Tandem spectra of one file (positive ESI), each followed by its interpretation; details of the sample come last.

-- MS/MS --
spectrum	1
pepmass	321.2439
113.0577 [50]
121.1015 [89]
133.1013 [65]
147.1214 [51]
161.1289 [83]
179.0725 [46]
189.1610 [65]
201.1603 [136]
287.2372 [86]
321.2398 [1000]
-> By mass alone: 133.1013 C10H13+, 121.1015 C9H13+. No formula scored well. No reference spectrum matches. Elutes at 10.7 min.

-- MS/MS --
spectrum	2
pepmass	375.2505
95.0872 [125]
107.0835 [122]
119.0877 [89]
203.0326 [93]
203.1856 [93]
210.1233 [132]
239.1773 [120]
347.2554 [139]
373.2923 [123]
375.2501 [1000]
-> Tentative composition C23H35O4+. This scan alone may not settle the call. Elutes at 10.1 min.

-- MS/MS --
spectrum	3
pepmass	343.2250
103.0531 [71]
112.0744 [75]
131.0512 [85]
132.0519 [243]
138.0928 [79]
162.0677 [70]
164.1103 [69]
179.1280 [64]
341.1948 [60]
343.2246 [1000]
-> Tentative composition C22H31O3+. This scan alone may not settle the call. Elutes at 9.3 min.

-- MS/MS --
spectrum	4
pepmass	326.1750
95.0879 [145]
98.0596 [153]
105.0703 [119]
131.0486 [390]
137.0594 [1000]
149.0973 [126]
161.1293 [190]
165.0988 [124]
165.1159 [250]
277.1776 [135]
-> Tentative composition C20H24NO3+. Confidence 0.80. Elutes at 8.7 min.
Structure candidates for C20H23NO3 [M+H]+, most likely first: 2,6-bis(4-methoxyphenyl)-3-methylpiperidin-4-one, COc1ccc(C2CC(=O)C(C)C(c3ccc(OC)cc3)N2)cc1 10% | CCOC(CNC(=O)C=Cc1ccccc1)c1ccc(OC)cc1 4% | none of these 86%
Peak assignments: 165.1159: C10H15NO+• | 149.0973: C10H13O+ | 137.0594: C8H9O2+ | 131.0486: C9H7O+ | 105.0703: C8H9+ | 98.0596: C5H8NO+

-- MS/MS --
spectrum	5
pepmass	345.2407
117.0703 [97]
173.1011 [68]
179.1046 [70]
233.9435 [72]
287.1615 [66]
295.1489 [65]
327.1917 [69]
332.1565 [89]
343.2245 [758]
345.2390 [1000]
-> Ion formula C20H34NaO3+; adduct and structure open. Another ion of the same compound would help confirm this. Elutes at 9.4 min.

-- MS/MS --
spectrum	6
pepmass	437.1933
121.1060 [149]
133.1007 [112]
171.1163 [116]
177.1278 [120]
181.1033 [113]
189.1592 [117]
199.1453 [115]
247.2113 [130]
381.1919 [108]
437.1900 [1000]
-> Tentative composition C24H30NaO6+. This scan alone may not settle the call. Elutes at 7.7 min.

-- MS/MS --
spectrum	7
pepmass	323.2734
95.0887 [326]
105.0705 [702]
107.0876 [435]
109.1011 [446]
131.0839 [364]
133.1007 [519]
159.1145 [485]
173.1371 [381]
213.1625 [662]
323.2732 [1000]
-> Tentative composition C24H35+. This scan alone may not settle the call. Elutes at 10.0 min.

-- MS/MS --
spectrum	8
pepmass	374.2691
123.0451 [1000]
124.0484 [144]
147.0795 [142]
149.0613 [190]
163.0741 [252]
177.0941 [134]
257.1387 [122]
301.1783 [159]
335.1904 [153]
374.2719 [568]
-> Tentative composition C23H36NO3+. Elutes at 9.3 min.

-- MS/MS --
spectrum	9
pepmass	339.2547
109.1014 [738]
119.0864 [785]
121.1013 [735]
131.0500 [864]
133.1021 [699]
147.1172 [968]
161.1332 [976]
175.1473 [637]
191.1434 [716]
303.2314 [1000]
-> Tentative composition C20H35O4+. Confidence 0.80. Elutes at 9.4 min.
Structure candidates for C20H34O4 [M+H]+, most likely first: Kirenol, CC1(C(O)CO)C=C2CCC3C(C)(CO)CC(O)CC3(C)C2CC1 14% | none of these 86%
Peak assignments: 303.2314: C20H31O2+ (2 H2O lost) | 191.1434: C13H19O+ | 175.1473: C13H19+ | 161.1332: C12H17+ | 147.1172: C11H15+ | 133.1021: C10H13+ | 131.0500: C9H7O+ | 121.1013: C9H13+ | 119.0864: C9H11+ | 109.1014: C8H13+

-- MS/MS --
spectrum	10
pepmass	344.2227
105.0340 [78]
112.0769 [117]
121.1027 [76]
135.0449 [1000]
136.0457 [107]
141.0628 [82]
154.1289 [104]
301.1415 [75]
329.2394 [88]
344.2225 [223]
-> Likely formula C21H29NO3 ([M+H]+, ion C21H30NO3+). Likely class: Benzodioxoles. Confidence 0.74. Elutes at 9.9 min.
Structure candidates for C21H29NO3 [M+H]+, most likely first: Piperolein B, O=C(CCCCCCC=Cc1ccc2c(c1)OCO2)N1CCCCC1 14% | O=C(CCCCCCCC=Cc1ccc2c(c1)OCO2)N1CCCC1 3% | none of these 83%
Peak assignments: 344.2225: C21H30NO3+ precursor | 135.0449: C8H7O2+ | 112.0769: C6H10NO+ | 105.0340: C7H5O+

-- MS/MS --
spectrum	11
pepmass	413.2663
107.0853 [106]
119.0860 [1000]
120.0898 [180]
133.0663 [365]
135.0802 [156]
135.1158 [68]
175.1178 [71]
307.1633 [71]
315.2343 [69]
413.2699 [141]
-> [M+Na]+ of C24H38O4; probably 12-Ketolithocholic acid, CC(CCC(=O)O)C1CCC2C3CCC4CC(O)CCC4(C)C3CC(=O)C12C or a near isomer. This scan alone may not settle the call. Confidence 0.70. Elutes at 8.6 min.
Structure candidates for C24H38O4 [M+Na]+, most likely first: 12-Ketolithocholic acid, CC(CCC(=O)O)C1CCC2C3CCC4CC(O)CCC4(C)C3CC(=O)C12C 26% | 3a,7k-chenodeoxy-cholic-acid, CC(CCC(=O)O)C1CCC2C3C(=O)CC4CC(O)CCC4(C)C3CCC12C 24% | CC(CCC(=O)O)C1CCC2C3CC(=O)C4CC(O)CCC4(C)C3CCC12C 8% | none of these 42%
Peak assignments: 413.2699: C24H38NaO4+ precursor | 315.2343: C21H31O2+ (C3H7NaO2 lost) | 135.1158: C10H15+ | 135.0802: C9H11O+ | 119.0860: C9H11+ | 107.0853: C8H11+

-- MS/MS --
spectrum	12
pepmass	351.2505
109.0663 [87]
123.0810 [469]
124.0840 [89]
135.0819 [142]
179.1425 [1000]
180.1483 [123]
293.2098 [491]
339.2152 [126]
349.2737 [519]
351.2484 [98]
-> Tentative composition C19H36NaO4+. Another ion of the same compound would help confirm this. Confidence 0.63. Elutes at 10.4 min.
Peak assignments: 351.2484: C19H36NaO4+ precursor | 179.1425: C12H19O+ | 123.0810: C8H11O+

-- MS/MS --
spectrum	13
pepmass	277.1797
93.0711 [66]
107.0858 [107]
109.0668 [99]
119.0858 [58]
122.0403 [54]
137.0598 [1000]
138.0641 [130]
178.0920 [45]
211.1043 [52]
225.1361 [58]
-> Likely formula C17H24O3 ([M+H]+, ion C17H25O3+). Confidence 0.79. Elutes at 8.5 min.
Structure candidates for C17H24O3 [M+H]+, most likely first: 1-(4-hydroxy-3-methoxyphenyl)dec-3-en-5-one, CCCCCC(=O)C=CCCc1ccc(O)c(OC)c1 7% | 10-(4-hydroxy-3-methoxyphenyl)dec-4-en-3-one, CCC(=O)C=CCCCCCc1ccc(O)c(OC)c1 6% | 1-(3-hydroxy-4-methoxyphenyl)dec-3-en-5-one, CCCCCC(=O)C=CCCc1ccc(OC)c(O)c1 3% | none of these 84%
Peak assignments: 137.0598: C8H9O2+ | 119.0858: C9H11+ | 107.0858: C8H11+ | 93.0711: C7H9+

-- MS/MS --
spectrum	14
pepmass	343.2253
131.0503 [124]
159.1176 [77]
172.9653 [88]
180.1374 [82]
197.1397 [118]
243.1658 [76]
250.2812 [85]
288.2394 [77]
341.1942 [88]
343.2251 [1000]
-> Tentative composition C22H31O3+. This scan alone may not settle the call. Elutes at 9.4 min.

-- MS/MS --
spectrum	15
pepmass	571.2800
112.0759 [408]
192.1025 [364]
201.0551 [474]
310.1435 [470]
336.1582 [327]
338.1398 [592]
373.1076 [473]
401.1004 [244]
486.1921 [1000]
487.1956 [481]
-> Tentatively O=C(C1C=CC(c2ccc3c(c2)OCO3)C(C=Cc2ccc3c(c2)OCO3)C1C(=O)N1CCCCC1)N1CCCCC1 or a related isomer (C34H38N2O6, [M+H]+). Confidence 0.51. Elutes at 9.5 min.
Structure candidates for C34H38N2O6 [M+H]+, most likely first: O=C(C1C=CC(c2ccc3c(c2)OCO3)C(C=Cc2ccc3c(c2)OCO3)C1C(=O)N1CCCCC1)N1CCCCC1 29% | O=C(C1C=CC(c2ccc3c(c2)OCO3)C(C(=O)N2CCCCC2)C1C=Cc1ccc2c(c1)OCO2)N1CCCCC1 13% | Pipercyclobutanamide A(rel), O=C(C=CC1C(C=Cc2ccc3c(c2)OCO3)C(C(=O)N2CCCCC2)C1c1ccc2c(c1)OCO2)N1CCCCC1 5% | O=C(C=CC1C(c2ccc3c(c2)OCO3)C=CC(C(=O)N2CCCCC2)C1c1ccc2c(c1)OCO2)N1CCCCC1 5% | O=C(C1C(C=Cc2ccc3c(c2)OCO3)C(C=Cc2ccc3c(c2)OCO3)C1C(=O)N1CCCCC1)N1CCCCC1 3% | none of these 45%
Peak assignments: 486.1921: C29H28NO6+ (C5H11N lost) | 401.1004: C24H17O6+ | 373.1076: C23H17O5+ | 338.1398: C20H20NO4+ | 336.1582: C21H22NO3+ | 310.1435: C19H20NO3+ | 201.0551: C12H9O3+ | 192.1025: C11H14NO2+ | 112.0759: C6H10NO+

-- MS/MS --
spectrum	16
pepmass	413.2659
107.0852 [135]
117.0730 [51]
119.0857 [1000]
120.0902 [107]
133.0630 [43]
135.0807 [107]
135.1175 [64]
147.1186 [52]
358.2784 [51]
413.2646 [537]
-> Likely formula C24H38O4 ([M+Na]+, ion C24H38NaO4+). Confidence 0.74. Elutes at 8.5 min.
Structure candidates for C24H38O4 [M+Na]+, most likely first: CC(CCC(=O)O)C1CCC2C3CC(=O)C4CC(O)CCC4(C)C3CCC12C 25% | 7alpha-hydroxy-3-oxo-5beta-cholan-24-oate, CC(CCC(=O)O)C1CCC2C3C(O)CC4CC(=O)CCC4(C)C3CCC12C 14% | 12alpha-hydroxy-3-oxo-5beta-cholan-24-oate, CC(CCC(=O)O)C1CCC2C3CCC4CC(=O)CCC4(C)C3CC(O)C12C 14% | none of these 47%
Peak assignments: 413.2646: C24H38NaO4+ precursor | 135.1175: C10H15+ | 135.0807: C9H11O+ | 133.0630: C7H10NaO+ | 119.0857: C9H11+ | 107.0852: C8H11+

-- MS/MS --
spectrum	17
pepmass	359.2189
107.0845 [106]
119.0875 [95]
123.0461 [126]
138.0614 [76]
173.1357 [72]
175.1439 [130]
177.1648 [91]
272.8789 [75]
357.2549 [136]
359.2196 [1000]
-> Tentative composition C20H32NaO4+. Elutes at 9.1 min.

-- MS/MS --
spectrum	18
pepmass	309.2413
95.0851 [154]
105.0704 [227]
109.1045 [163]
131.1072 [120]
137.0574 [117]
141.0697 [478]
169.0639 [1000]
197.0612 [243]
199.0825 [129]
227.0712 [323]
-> Tentative composition C19H33O3+. Elutes at 8.9 min.

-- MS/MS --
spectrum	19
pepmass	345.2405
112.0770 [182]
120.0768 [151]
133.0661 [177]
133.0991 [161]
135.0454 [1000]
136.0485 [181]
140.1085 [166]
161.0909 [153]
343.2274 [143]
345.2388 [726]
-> Ion formula C20H34NaO3+; adduct and structure open. Another ion of the same compound would help confirm this. Elutes at 10.2 min.

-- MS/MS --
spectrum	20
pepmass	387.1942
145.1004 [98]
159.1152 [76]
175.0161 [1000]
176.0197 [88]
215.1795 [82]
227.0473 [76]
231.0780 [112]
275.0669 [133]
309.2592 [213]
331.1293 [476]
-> Tentative composition C19H32O6P+. Confidence 0.66. Elutes at 7.9 min.
Structure candidates for C19H31O6P [M+H]+, most likely first: CC(C)(C)c1ccc(OP2(=O)OCC(CO)(CO)CO2)c(C(C)(C)C)c1 (in silico) 18% | none of these 82%
Peak assignments: 331.1293: C15H24O6P+ (C4H8 lost) | 275.0669: C11H16O6P+ | 231.0780: C10H16O4P+ | 227.0473: C10H12O4P+ | 215.1795: C16H23+ | 175.0161: C6H8O4P+ | 145.1004: C11H13+

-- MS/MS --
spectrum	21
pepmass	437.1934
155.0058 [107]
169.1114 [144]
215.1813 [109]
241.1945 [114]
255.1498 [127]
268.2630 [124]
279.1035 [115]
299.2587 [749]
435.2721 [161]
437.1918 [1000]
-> Tentative composition C24H30NaO6+. This scan alone may not settle the call. Elutes at 8.6 min.

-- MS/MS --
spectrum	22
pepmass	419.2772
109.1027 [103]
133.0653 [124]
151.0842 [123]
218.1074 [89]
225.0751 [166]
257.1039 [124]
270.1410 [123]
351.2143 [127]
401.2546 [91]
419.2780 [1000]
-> Tentative composition C25H39O5+. This scan alone may not settle the call. Elutes at 9.5 min.

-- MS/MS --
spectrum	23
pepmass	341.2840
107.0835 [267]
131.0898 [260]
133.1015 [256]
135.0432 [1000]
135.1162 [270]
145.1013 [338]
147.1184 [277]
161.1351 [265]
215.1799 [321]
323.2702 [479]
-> Ion formula C24H37O+; adduct and structure open. Some main peaks are unassigned, so the spectrum may be mixed. Elutes at 9.8 min.

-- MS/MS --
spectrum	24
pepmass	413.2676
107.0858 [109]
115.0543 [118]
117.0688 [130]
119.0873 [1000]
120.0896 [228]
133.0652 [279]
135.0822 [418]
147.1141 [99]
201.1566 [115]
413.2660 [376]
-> Tentative composition C26H37O4+. Some main peaks are unassigned, so the spectrum may be mixed. Elutes at 8.8 min.

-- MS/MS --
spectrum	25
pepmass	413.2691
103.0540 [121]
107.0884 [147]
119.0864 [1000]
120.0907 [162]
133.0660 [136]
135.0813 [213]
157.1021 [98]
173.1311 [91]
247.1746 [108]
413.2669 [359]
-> Tentative composition C26H37O4+. Confidence 0.53. Elutes at 8.8 min.
Peak assignments: 413.2669: C26H37O4+ precursor | 157.1021: C12H13+ | 135.0813: C9H11O+ | 133.0660: C9H9O+ | 119.0864: C9H11+ | 103.0540: C8H7+

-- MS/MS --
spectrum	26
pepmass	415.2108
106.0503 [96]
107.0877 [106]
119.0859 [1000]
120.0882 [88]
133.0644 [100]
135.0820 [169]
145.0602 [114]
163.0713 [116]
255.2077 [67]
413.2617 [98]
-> Likely formula C24H30O6 ([M+H]+, ion C24H31O6+). Confidence 0.80. Elutes at 8.9 min.
Structure candidates for C24H30O6 [M+H]+, most likely first: Austinoneol, C=C1C2(C)CC3=C(C)C4(C=CC(=O)OC4(C)C)CCC3(C)C1(C(=O)OC)C(=O)C2O 14% | none of these 86%
Peak assignments: 133.0644: C9H9O+ | 119.0859: C9H11+

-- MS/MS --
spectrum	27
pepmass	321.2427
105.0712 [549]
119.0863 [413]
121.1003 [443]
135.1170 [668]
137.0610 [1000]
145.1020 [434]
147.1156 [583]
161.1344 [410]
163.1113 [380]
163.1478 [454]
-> Ion formula C20H33O3+; adduct and structure open. Confidence 0.99. Elutes at 9.4 min.
Structure candidates, most likely first: CC(CCC1(C)C(C)CCC2(CO)C(CO)=CCCC21)CC(=O)O as [M+H-H2O]+ 6% | CC1=CC(=O)CC2C1(C)CCC(C)C2(C)CCC(C)CC(=O)O as [M+H]+ 5% | none of these 89%
Peak assignments: 163.1478: C12H19+ | 163.1113: C11H15O+ | 145.1020: C11H13+ | 135.1170: C10H15+ | 121.1003: C9H13+ | 119.0863: C9H11+ | 105.0712: C8H9+

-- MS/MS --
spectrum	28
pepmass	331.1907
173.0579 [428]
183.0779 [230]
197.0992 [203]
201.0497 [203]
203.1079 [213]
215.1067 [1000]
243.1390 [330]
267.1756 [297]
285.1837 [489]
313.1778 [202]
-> Tentatively Carnosol, CC(C)c1cc2c(c(O)c1O)C13CCCC(C)(C)C1CC2OC3=O or a related isomer (C20H26O4, [M+H]+). Confidence 0.56. Elutes at 8.7 min.
Structure candidates for C20H26O4 [M+H]+, most likely first: Carnosol, CC(C)c1cc2c(c(O)c1O)C13CCCC(C)(C)C1CC2OC3=O 36% | CC(C)c1cc(O)c2c(c1O)C1CC3C(C)(C)CCCC23C(=O)O1 8% | none of these 56%
Peak assignments: 313.1778: C20H25O3+ (H2O lost) | 285.1837: C19H25O2+ (CH2O2 lost) | 267.1756: C19H23O+ (CH2O2 + H2O lost) | 243.1390: C16H19O2+ (C4H8O2 lost) | 215.1067: C14H15O2+ | 203.1079: C13H15O2+

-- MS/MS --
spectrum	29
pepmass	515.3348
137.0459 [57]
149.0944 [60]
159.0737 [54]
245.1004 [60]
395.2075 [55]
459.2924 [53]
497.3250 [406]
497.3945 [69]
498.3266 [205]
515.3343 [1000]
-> Tentative composition C29H48NaO6+. This scan alone may not settle the call. Elutes at 9.3 min.

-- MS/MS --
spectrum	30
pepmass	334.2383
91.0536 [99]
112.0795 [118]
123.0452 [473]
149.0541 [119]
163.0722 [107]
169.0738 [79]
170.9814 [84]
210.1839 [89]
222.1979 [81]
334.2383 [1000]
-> Tentative composition C20H32NO3+. Elutes at 7.9 min.

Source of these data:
Sample origin: Homo sapiens
Mass spectrometer: maXis
Study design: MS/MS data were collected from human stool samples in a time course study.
Method: maXis instrument, MS/MS
Material: stool
Study: Human Stool Study from Human Stool
MassIVE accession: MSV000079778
